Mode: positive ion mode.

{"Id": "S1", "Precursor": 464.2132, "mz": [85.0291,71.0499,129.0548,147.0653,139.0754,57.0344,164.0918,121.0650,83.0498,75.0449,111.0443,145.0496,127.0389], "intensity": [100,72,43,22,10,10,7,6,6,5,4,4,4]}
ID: [M+NH4]+ of C20H30O11; a weak lead is CC1OC(OCC2OC(OCCc3ccc(O)cc3)C(O)C(O)C2O)C(O)C(O)C1O or something close to it. (p = 0.51). CE 27.5.
Possible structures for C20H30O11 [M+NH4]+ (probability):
- 8% crosatoside B, CC1OC(OC2C(OCCc3ccc(O)cc3)OC(CO)C(O)C2O)C(O)C(O)C1O
- 7% CC1OC(OCC2OC(Oc3ccc(CCO)cc3)C(O)C(O)C2O)C(O)C(O)C1O
- 5% CC1OC(OCC2OC(OCCc3ccc(O)cc3)C(O)C(O)C2O)C(O)C(O)C1O
- 80% none of these
Peaks:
- 57.0344 C3H5O+
- 71.0499 C4H7O+
- 75.0449 C3H7O2+
- 83.0498 C5H7O+
- 85.0291 C4H5O2+
- 111.0443 C6H7O2+
- 121.0650 C8H9O+
- 127.0389 C6H7O3+
- 129.0548 C6H9O3+
- 139.0754 C8H11O2+
- 145.0496 C6H9O4+
- 147.0653 C6H11O4+
- 164.0918 C6H14NO4+

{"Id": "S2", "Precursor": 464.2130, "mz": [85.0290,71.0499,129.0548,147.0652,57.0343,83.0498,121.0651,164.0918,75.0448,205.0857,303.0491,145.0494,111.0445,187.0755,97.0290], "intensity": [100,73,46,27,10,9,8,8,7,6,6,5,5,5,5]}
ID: [M+NH4]+ of C20H30O11; a weak lead is CC1OC(OCC2OC(OCCc3ccc(O)cc3)C(O)C(O)C2O)C(O)C(O)C1O or something close to it. Likely class: Organooxygen compounds. (p = 0.51). CE 27.5.
Possible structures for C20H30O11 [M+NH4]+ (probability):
- 8% crosatoside B, CC1OC(OC2C(OCCc3ccc(O)cc3)OC(CO)C(O)C2O)C(O)C(O)C1O
- 7% CC1OC(OCC2OC(Oc3ccc(CCO)cc3)C(O)C(O)C2O)C(O)C(O)C1O
- 5% CC1OC(OCC2OC(OCCc3ccc(O)cc3)C(O)C(O)C2O)C(O)C(O)C1O
- 80% none of these
Peaks:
- 57.0343 C3H5O+
- 71.0499 C4H7O+
- 75.0448 C3H7O2+
- 83.0498 C5H7O+
- 85.0290 C4H5O2+
- 97.0290 C5H5O2+
- 111.0445 C6H7O2+
- 121.0651 C8H9O+
- 129.0548 C6H9O3+
- 145.0494 C6H9O4+
- 147.0652 C6H11O4+
- 164.0918 C6H14NO4+
- 187.0755 C12H11O2+
- 205.0857 C12H13O3+

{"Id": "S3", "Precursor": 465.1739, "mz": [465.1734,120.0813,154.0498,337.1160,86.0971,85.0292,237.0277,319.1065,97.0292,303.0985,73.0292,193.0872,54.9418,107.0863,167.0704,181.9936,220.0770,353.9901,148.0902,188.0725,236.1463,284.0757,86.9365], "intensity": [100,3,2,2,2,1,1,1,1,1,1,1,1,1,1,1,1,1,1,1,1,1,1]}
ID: Small ions: 154.0498 C7H8NO3+, 120.0813 C8H10N+, 86.0971 C5H12N+. Often a marker: 120.0813 (phenylalanine immonium), 86.0971 (leucine or isoleucine immonium); isomers are possible. Formula: undetermined. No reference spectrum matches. CE 27.5.

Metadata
Study organism: Sagittaria trifolia
Acquired on: Q Exactive
Project: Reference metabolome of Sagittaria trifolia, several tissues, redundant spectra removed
